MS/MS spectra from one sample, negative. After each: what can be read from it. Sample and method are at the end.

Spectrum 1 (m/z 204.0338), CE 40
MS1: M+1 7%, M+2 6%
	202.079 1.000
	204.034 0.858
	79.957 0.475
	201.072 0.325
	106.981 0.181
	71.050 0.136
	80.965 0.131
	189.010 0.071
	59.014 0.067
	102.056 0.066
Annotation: Fragments with one fitting formula: 102.056 C4H8NO2-, 71.050 C4H7O-, 59.014 C2H3O2-. Eluted at 1.5 min.

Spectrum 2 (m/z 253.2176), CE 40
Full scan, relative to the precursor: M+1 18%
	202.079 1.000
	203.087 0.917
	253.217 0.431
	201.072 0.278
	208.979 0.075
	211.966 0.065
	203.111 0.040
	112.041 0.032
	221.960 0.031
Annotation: Ion C16H29O2-, likely [M-H]- of C16H30O2; structure open. Some main peaks are unassigned, so the spectrum may be mixed. Eluted at 1.5 min.

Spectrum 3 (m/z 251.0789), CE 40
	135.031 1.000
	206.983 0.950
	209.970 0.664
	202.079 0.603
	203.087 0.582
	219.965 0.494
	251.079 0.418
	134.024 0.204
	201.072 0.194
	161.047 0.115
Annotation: Fragments with one fitting formula: 135.031 C5H3N4O-. The spectrum may be mixed. Eluted at 1.5 min.

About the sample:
Acquired on: Thermo Orbitrap Exploris 120
Sample: run type: pooled QC; material: Colon; chromatography: HILIC; Premier ZHILIC column (2.1 × 100 mm, 1.7 μm)
Data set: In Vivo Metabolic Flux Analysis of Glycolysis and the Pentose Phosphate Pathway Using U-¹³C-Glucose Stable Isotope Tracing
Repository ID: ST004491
